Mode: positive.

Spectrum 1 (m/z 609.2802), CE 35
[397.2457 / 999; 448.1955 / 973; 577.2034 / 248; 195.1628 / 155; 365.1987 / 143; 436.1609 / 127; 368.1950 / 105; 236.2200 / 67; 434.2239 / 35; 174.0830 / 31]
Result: Tentatively Reserpine, COC(=O)C1C2CC3c4[nH]c5cc(OC)ccc5c4CCN3CC2CC(OC(=O)c2cc(OC)c(OC)c(OC)c2)C1OC (C33H40N2O9, [M+H]+). A better scan would help confirm this. Eluted at 8.6 min.
Candidates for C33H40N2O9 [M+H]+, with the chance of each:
  Reserpine, COC(=O)C1C2CC3c4[nH]c5cc(OC)ccc5c4CCN3CC2CC(OC(=O)c2cc(OC)c(OC)c(OC)c2)C1OC, p=0.52
  Methoserpidine, COC(=O)C1C2CC3c4[nH]c5ccc(OC)cc5c4CCN3CC2CC(OC(=O)c2cc(OC)c(OC)c(OC)c2)C1OC, p=0.18
  other, p=0.30
Peak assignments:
  448.1955 C23H30NO8+
  436.1609 C21H26NO9+

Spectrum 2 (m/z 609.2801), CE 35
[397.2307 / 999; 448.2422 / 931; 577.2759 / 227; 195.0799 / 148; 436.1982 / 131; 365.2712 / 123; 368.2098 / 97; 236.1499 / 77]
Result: Ion formula probably C33H41N2O9+. A better scan would help confirm this. Eluted at 8.7 min.

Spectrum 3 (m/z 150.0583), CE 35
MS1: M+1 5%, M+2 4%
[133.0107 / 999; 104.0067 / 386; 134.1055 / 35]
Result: The ion is C5H12NO2S+. A better scan would help confirm this. Much of the strong signal is not assigned to this ion. Eluted at 8.6 min.

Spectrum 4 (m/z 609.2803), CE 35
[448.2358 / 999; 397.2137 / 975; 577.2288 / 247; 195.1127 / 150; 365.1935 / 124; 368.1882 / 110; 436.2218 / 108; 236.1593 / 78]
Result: [M+H]+ of C33H40N2O9; a weak lead is Methoserpidine, COC(=O)C1C2CC3c4[nH]c5ccc(OC)cc5c4CCN3CC2CC(OC(=O)c2cc(OC)c(OC)c(OC)c2)C1OC or something close to it. Class: Corynanthean-type alkaloids. Eluted at 8.7 min.
Candidates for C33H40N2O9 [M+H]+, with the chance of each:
  Reserpine, COC(=O)C1C2CC3c4[nH]c5cc(OC)ccc5c4CCN3CC2CC(OC(=O)c2cc(OC)c(OC)c(OC)c2)C1OC, p=0.30
  Methoserpidine, COC(=O)C1C2CC3c4[nH]c5ccc(OC)cc5c4CCN3CC2CC(OC(=O)c2cc(OC)c(OC)c(OC)c2)C1OC, p=0.25
  COC(=O)C1=C(OC)C(OC(=O)c2cc(OC)c(OC)c(OC)c2)CC2CN3CCC4c5ccc(OC)cc5NC4C3CC12, p=0.06
  other, p=0.39
Peak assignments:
  195.1127 C10H15N2O2+

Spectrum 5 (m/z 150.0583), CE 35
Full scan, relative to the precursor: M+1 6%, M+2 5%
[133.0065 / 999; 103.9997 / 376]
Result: The ion is C5H12NO2S+. A better scan would help confirm this. Much of the strong signal is not assigned to this ion. Eluted at 8.8 min.

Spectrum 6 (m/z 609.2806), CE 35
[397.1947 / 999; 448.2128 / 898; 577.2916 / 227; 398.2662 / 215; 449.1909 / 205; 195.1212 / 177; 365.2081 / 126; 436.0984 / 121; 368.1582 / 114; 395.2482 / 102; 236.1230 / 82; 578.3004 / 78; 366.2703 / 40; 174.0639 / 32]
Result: Tentatively Reserpine, COC(=O)C1C2CC3c4[nH]c5cc(OC)ccc5c4CCN3CC2CC(OC(=O)c2cc(OC)c(OC)c(OC)c2)C1OC (C33H40N2O9, [M+H]+). A better scan would help confirm this. Eluted at 8.8 min.
Candidates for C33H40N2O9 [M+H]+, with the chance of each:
  Reserpine, COC(=O)C1C2CC3c4[nH]c5cc(OC)ccc5c4CCN3CC2CC(OC(=O)c2cc(OC)c(OC)c(OC)c2)C1OC, p=0.51
  Methoserpidine, COC(=O)C1C2CC3c4[nH]c5ccc(OC)cc5c4CCN3CC2CC(OC(=O)c2cc(OC)c(OC)c(OC)c2)C1OC, p=0.12
  other, p=0.37
Peak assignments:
  449.1909 C22H29N2O8+
  448.2128 C27H30NO5+
  436.0984 C23H18NO8+
  395.2482 C28H31N2+
  195.1212 C8H19O5+

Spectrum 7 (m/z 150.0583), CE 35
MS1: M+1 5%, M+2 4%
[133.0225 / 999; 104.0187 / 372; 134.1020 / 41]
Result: The ion is C5H12NO2S+. A better scan would help confirm this. Much of the strong signal is not assigned to this ion. Eluted at 8.7 min.

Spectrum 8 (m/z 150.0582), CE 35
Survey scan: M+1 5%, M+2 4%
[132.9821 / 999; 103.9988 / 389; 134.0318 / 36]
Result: The ion is C5H12NO2S+. A better scan would help confirm this. Much of the strong signal is not assigned to this ion. Eluted at 8.6 min.

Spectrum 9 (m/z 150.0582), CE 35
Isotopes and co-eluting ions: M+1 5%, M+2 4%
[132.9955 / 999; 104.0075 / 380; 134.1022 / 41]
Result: The ion is C5H12NO2S+. A better scan would help confirm this. Much of the strong signal is not assigned to this ion. Eluted at 8.7 min.

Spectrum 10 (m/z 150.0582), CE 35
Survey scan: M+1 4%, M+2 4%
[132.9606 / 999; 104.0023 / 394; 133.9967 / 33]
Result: The ion is C5H12NO2S+. A better scan would help confirm this. Much of the strong signal is not assigned to this ion. Eluted at 8.7 min.

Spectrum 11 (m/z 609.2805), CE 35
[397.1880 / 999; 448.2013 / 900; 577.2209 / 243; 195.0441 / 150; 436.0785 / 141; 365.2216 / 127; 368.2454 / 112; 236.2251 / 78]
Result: Likely Reserpine, COC(=O)C1C2CC3c4[nH]c5cc(OC)ccc5c4CCN3CC2CC(OC(=O)c2cc(OC)c(OC)c(OC)c2)C1OC or a close isomer (C33H40N2O9, [M+H]+). A better scan would help confirm this. Eluted at 8.6 min.
Candidates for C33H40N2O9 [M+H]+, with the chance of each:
  Reserpine, COC(=O)C1C2CC3c4[nH]c5cc(OC)ccc5c4CCN3CC2CC(OC(=O)c2cc(OC)c(OC)c(OC)c2)C1OC, p=0.40
  Methoserpidine, COC(=O)C1C2CC3c4[nH]c5ccc(OC)cc5c4CCN3CC2CC(OC(=O)c2cc(OC)c(OC)c(OC)c2)C1OC, p=0.14
  COC(=O)C1=C(OC)C(OC(=O)c2cc(OC)c(OC)c(OC)c2)CC2CN3CCC4c5ccc(OC)cc5NC4C3CC12, p=0.03
  other, p=0.43
Peak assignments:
  365.2216 C23H29N2O2+
  195.0441 C13H7O2+

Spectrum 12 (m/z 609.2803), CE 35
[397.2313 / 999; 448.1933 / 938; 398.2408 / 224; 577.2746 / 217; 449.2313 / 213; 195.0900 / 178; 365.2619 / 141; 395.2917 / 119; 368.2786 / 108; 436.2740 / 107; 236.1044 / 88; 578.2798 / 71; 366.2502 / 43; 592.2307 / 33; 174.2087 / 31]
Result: [M+H]+ of C33H40N2O9; a weak lead is Reserpine, COC(=O)C1C2CC3c4[nH]c5cc(OC)ccc5c4CCN3CC2CC(OC(=O)c2cc(OC)c(OC)c(OC)c2)C1OC or something close to it. A better scan would help confirm this. Eluted at 8.8 min.
Candidates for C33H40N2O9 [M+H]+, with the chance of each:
  Reserpine, COC(=O)C1C2CC3c4[nH]c5cc(OC)ccc5c4CCN3CC2CC(OC(=O)c2cc(OC)c(OC)c(OC)c2)C1OC, p=0.45
  Methoserpidine, COC(=O)C1C2CC3c4[nH]c5ccc(OC)cc5c4CCN3CC2CC(OC(=O)c2cc(OC)c(OC)c(OC)c2)C1OC, p=0.17
  other, p=0.38
Peak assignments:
  195.0900 C13H11N2+

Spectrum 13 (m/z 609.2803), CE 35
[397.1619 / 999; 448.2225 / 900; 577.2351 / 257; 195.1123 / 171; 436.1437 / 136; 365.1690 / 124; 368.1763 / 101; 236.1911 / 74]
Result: Tentatively Reserpine, COC(=O)C1C2CC3c4[nH]c5cc(OC)ccc5c4CCN3CC2CC(OC(=O)c2cc(OC)c(OC)c(OC)c2)C1OC (C33H40N2O9, [M+H]+). A better scan would help confirm this. Eluted at 8.7 min.
Candidates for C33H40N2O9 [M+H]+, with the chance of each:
  Reserpine, COC(=O)C1C2CC3c4[nH]c5cc(OC)ccc5c4CCN3CC2CC(OC(=O)c2cc(OC)c(OC)c(OC)c2)C1OC, p=0.57
  Methoserpidine, COC(=O)C1C2CC3c4[nH]c5ccc(OC)cc5c4CCN3CC2CC(OC(=O)c2cc(OC)c(OC)c(OC)c2)C1OC, p=0.12
  other, p=0.31
Peak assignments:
  365.1690 C18H25N2O6+
  195.1123 C10H15N2O2+

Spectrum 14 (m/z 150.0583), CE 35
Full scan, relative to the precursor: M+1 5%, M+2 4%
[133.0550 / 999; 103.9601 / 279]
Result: Ion formula probably C5H12NO2S+. Eluted at 8.8 min.

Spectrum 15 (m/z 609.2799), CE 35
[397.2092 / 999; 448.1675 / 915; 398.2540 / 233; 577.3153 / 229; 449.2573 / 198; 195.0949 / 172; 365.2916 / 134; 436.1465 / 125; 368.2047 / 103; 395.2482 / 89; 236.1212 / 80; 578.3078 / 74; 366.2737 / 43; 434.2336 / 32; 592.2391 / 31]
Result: Tentatively Reserpine, COC(=O)C1C2CC3c4[nH]c5cc(OC)ccc5c4CCN3CC2CC(OC(=O)c2cc(OC)c(OC)c(OC)c2)C1OC (C33H40N2O9, [M+H]+). Eluted at 8.8 min.
Candidates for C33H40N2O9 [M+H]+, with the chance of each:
  Reserpine, COC(=O)C1C2CC3c4[nH]c5cc(OC)ccc5c4CCN3CC2CC(OC(=O)c2cc(OC)c(OC)c(OC)c2)C1OC, p=0.56
  Methoserpidine, COC(=O)C1C2CC3c4[nH]c5ccc(OC)cc5c4CCN3CC2CC(OC(=O)c2cc(OC)c(OC)c(OC)c2)C1OC, p=0.07
  other, p=0.37
Peak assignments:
  395.2482 C28H31N2+
  368.2047 C19H30NO6+

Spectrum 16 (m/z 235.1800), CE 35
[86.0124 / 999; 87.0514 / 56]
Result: Ion formula probably C14H23N2O+. Much of the strong signal is not assigned to this ion. Eluted at 8.8 min.

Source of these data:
Organism listed for the study: Cucurbita maxima
Mass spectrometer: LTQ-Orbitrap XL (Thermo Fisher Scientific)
Run details: isolate: KDRI2022_SE67_CM0001; treatment: boiled; tissue: fruit; organism: Cucurbita maxima
Dataset: LC-MS analysis of boiled squash
Accession: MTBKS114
